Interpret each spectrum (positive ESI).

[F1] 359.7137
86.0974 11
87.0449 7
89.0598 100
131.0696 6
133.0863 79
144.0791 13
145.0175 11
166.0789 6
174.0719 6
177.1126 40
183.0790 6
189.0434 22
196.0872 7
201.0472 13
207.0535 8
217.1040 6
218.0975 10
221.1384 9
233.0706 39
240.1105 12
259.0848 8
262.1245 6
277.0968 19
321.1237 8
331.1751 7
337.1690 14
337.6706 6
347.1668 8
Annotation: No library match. No confident formula. Small ions: 133.0863 C6H13O3+, 89.0598 C4H9O2+. Possible markers: 133.0863 (polyethylene glycol unit), 89.0598 (polyethylene glycol unit). Retention 3.5 min.

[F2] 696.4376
87.0445 7 C4H7O2+
89.0599 58 C4H9O2+ (piece *CCOCCO)
131.0705 6 C6H11O3+
133.0861 100 C6H13O3+ (piece *CCOCCOCCO)
134.0890 7
175.0965 7 C8H15O4+
177.1116 41 C8H17O4+ (piece *CCOCCOCCOCCO)
178.1164 3
221.1387 9 C10H21O5+ (piece *CCOCCOCCOCCOCCO)
265.1648 5 C12H25O6+ (piece *CCOCCOCCOCCOCCOCCO)
679.4099 19 C30H63O16+ (loss of NH3)
680.4120 7
696.4343 13 C30H66NO16+ precursor
Annotation: Likely HO-PEG15-OH, OCCOCCOCCOCCOCCOCCOCCOCCOCCOCCOCCOCCOCCOCCOCCO (C30H62O16, [M+NH4]+). Confidence 0.76. Retention 3.5 min.
Possible structures for C30H62O16 [M+NH4]+ (probability): HO-PEG15-OH, OCCOCCOCCOCCOCCOCCOCCOCCOCCOCCOCCOCCOCCOCCOCCO: 76%; none of these: 24%

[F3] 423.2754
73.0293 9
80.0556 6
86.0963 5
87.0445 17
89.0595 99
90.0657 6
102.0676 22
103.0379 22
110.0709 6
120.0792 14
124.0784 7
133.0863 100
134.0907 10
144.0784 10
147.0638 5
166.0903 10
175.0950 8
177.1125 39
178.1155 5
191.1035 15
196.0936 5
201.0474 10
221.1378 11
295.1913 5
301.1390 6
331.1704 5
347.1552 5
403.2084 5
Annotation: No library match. Candidate ion formulas, none certain: C24H39O6+ (score 0.50, explains 51%); C17H39N6O4S+ (score 0.10, explains 76%). Small ions: 133.0863 C6H13O3+, 110.0709 C5H8N3+, 89.0595 C4H9O2+, 87.0445 C4H7O2+. Possible markers: 133.0863 (polyethylene glycol unit), 89.0595 (polyethylene glycol unit). Retention 3.7 min.

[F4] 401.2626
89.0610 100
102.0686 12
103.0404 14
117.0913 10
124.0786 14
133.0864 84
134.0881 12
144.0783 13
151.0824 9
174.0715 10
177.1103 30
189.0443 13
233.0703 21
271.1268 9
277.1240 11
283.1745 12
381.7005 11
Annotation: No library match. No confident formula. Small ions: 133.0864 C6H13O3+, 117.0913 C6H13O2+. Possible markers: 133.0864 (polyethylene glycol unit). Retention 3.7 min.

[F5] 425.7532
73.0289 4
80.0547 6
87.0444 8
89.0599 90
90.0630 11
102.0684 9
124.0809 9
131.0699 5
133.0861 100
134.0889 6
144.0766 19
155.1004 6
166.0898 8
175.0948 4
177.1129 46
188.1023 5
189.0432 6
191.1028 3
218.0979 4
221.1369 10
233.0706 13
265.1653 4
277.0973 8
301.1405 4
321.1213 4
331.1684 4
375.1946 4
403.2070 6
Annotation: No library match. No confident formula. Small ions: 144.0766 C5H10N3O2+, 133.0861 C6H13O3+, 89.0599 C4H9O2+, 87.0444 C4H7O2+. Possible markers: 133.0861 (polyethylene glycol unit), 89.0599 (polyethylene glycol unit). Retention 3.7 min.

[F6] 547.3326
87.0445 9 C4H7O2+
89.0600 95 C4H9O2+ (piece *CCOCCO)
90.0639 4
131.0702 5 C6H11O3+
133.0860 100 C6H13O3+ (piece *CCOCCOCCO)
134.0893 9
175.0965 4
177.1125 29 C8H17O4+ (piece *CCOCCOCCOCCO)
221.1375 5
Annotation: Likely dodecaethylene glycol, OCCOCCOCCOCCOCCOCCOCCOCCOCCOCCOCCOCCO (C24H50O13, [M+H]+). Confidence 0.83. Retention 3.3 min.
Possible structures for C24H50O13 [M+H]+ (probability): dodecaethylene glycol, OCCOCCOCCOCCOCCOCCOCCOCCOCCOCCOCCOCCO: 83%; none of these: 17%

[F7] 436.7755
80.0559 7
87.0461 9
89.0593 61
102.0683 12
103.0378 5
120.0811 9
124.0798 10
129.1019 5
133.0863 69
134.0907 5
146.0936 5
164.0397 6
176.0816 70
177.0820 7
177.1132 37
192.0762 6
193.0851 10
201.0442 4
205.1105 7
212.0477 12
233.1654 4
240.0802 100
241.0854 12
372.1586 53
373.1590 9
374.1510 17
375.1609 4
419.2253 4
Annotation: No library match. No confident formula. Small ions: 133.0863 C6H13O3+, 120.0811 C8H10N+, 89.0593 C4H9O2+. Possible markers: 133.0863 (polyethylene glycol unit), 89.0593 (polyethylene glycol unit). Retention 3.8 min.

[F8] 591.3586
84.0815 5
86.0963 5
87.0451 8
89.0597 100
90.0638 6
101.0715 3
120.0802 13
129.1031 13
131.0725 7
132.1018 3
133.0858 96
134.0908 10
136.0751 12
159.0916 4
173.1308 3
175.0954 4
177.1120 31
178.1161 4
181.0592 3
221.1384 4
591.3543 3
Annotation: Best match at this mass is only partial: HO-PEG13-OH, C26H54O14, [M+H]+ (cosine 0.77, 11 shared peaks). No confident formula. Small ions: 133.0858 C6H13O3+, 89.0597 C4H9O2+, 86.0963 C5H12N+. Possible markers: 133.0858 (polyethylene glycol unit), 89.0597 (polyethylene glycol unit). Retention 3.4 min.

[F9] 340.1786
70.0675 9
84.0801 15 C5H10N+
89.0604 100 C4H9O2+
112.0864 8
129.1036 9
133.0860 49 C6H13O3+
136.0739 22
144.0774 10
145.0170 15
161.0623 7 C7H13O2S+
163.0307 8
177.1136 29
190.0490 7
196.0849 8
217.1023 12
233.0720 28
234.0725 7
251.0826 15
277.0934 18
278.0970 7
287.1523 15
288.2007 8
305.1631 7
315.6562 9
331.1768 12
337.1756 10
337.6734 42
340.1789 87
Annotation: Ion formula probably C14H30NO6S+. This scan alone may not settle the call. Confidence 0.73. Retention 3.5 min.

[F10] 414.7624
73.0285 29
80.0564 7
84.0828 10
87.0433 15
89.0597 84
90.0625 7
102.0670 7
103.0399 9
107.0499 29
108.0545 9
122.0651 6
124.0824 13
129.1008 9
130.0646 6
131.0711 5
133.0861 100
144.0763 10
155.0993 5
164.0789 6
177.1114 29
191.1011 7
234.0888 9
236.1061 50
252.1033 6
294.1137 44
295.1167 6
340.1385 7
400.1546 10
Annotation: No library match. No confident formula. Small ions: 133.0861 C6H13O3+, 89.0597 C4H9O2+, 73.0285 C3H5O2+. Possible markers: 133.0861 (polyethylene glycol unit), 89.0597 (polyethylene glycol unit). Retention 3.7 min.

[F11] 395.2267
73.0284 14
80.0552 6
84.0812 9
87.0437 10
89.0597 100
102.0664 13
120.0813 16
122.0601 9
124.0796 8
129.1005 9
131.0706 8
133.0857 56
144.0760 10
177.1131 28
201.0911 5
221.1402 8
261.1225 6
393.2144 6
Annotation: Likely magnesium adduct ion: MgC18H33N3O5+. Confidence 0.52. Retention 3.7 min.

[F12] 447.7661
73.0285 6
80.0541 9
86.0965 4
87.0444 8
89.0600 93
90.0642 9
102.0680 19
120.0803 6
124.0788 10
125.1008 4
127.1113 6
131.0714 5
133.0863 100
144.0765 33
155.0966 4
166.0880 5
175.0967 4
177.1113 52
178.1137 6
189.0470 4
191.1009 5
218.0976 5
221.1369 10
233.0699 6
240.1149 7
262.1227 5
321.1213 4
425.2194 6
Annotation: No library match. No confident formula. Small ions: 144.0765 C5H10N3O2+, 133.0863 C6H13O3+, 89.0600 C4H9O2+, 87.0444 C4H7O2+, 73.0285 C3H5O2+. Possible markers: 133.0863 (polyethylene glycol unit), 89.0600 (polyethylene glycol unit). Retention 3.8 min.

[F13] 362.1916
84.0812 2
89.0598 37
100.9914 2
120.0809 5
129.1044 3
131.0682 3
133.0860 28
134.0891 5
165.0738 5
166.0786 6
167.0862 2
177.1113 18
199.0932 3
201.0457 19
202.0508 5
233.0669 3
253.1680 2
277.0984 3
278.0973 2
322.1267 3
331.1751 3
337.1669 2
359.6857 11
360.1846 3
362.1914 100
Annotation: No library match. No confident formula. Small ions: 167.0862 C13H11+, 133.0860 C6H13O3+, 120.0809 C8H10N+, 89.0598 C4H9O2+, 84.0812 C5H10N+. Possible markers: 133.0860 (polyethylene glycol unit), 89.0598 (polyethylene glycol unit). Retention 3.5 min.

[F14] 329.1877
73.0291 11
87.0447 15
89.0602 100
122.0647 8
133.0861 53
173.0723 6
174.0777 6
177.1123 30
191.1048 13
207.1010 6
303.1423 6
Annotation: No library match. Candidate ion formulas, none certain: C17H30O4P+ (score 0.18, explains 63%). Small ions: 133.0861 C6H13O3+, 89.0602 C4H9O2+, 87.0447 C4H7O2+. Possible markers: 133.0861 (polyethylene glycol unit), 89.0602 (polyethylene glycol unit). Retention 3.5 min.

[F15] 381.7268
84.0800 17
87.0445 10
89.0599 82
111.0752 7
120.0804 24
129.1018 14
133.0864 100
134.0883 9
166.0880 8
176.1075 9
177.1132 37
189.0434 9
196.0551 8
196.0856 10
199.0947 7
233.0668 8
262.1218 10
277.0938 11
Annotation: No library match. No confident formula. Small ions: 133.0864 C6H13O3+, 120.0804 C8H10N+, 89.0599 C4H9O2+, 87.0445 C4H7O2+. Possible markers: 133.0864 (polyethylene glycol unit), 120.0804 (phenylalanine immonium), 89.0599 (polyethylene glycol unit). Retention 3.6 min.

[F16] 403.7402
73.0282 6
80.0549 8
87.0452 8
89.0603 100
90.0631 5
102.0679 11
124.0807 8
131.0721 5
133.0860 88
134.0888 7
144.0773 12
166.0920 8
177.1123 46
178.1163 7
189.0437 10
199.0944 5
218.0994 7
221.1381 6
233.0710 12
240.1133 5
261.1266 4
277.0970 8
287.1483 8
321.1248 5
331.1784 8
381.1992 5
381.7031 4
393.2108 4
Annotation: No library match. No confident formula. Small ions: 144.0773 C5H10N3O2+, 133.0860 C6H13O3+, 89.0603 C4H9O2+, 73.0282 C3H5O2+. Possible markers: 133.0860 (polyethylene glycol unit), 89.0603 (polyethylene glycol unit). Retention 3.6 min.

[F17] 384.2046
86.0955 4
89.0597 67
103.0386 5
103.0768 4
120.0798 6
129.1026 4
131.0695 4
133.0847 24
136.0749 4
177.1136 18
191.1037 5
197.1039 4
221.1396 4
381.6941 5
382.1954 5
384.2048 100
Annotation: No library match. No confident formula. Small ions: 129.1026 C6H13N2O+, 103.0386 C4H7O3+, 89.0597 C4H9O2+. Possible markers: 89.0597 (polyethylene glycol unit). Retention 3.6 min.

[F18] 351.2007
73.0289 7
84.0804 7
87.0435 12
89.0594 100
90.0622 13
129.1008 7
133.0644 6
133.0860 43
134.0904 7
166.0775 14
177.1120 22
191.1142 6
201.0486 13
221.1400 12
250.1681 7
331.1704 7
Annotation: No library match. Candidate ion formulas, none certain: C16H31O8+ (score 0.17, explains 50%). Small ions: 133.0860 C6H13O3+, 89.0594 C4H9O2+, 84.0804 C5H10N+, 73.0289 C3H5O2+. Possible markers: 133.0860 (polyethylene glycol unit), 89.0594 (polyethylene glycol unit). Retention 3.5 min.

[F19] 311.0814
92.0498 21 C6H6N+ (piece *c1ccc(N)cc1)
108.0442 37 C6H6NO+
127.0492 4
141.0537 3
154.0607 11 C6H8N3O2+ (piece *Nc1cc(OC)nc(OC)n1)
155.0684 7
156.0115 30 C6H6NO2S+ (piece *S(=O)(=O)c1ccc(N)cc1)
156.0768 100 C6H10N3O2+ (piece *Nc1cc(OC)nc(OC)n1)
157.0796 6
173.0581 9
218.0231 10 C6H8N3O4S+ (piece *S(=O)(=O)Nc1cc(OC)nc(OC)n1)
230.0829 4
245.1026 12 C12H13N4O2+ (loss of H2O2S)
311.0797 13 C12H15N4O4S+ precursor
Annotation: Likely Sulfadimethoxine, COc1cc(NS(=O)(=O)c2ccc(N)cc2)nc(OC)n1 (C12H14N4O4S, [M+H]+). Confidence 0.79. Retention 3.8 min.
Possible structures for C12H14N4O4S [M+H]+ (probability): Sulfadimethoxine, COc1cc(NS(=O)(=O)c2ccc(N)cc2)nc(OC)n1: 79%; sulphamoprine, COc1cc(OC)nc(NS(=O)(=O)c2ccc(N)cc2)n1: 9%; Sulfadoxine, COc1ncnc(NS(=O)(=O)c2ccc(N)cc2)c1OC: 5%; none of these: 7%

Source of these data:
Source: Homo sapiens
Acquired on: maXis
Preparation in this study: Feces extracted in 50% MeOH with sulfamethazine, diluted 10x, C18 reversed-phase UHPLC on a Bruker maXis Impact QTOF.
Material: feces
Treatment: with buffer
Extract: 50% methanol
Method: C18 RP-UHPLC, Bruker maXis Impact
Clinical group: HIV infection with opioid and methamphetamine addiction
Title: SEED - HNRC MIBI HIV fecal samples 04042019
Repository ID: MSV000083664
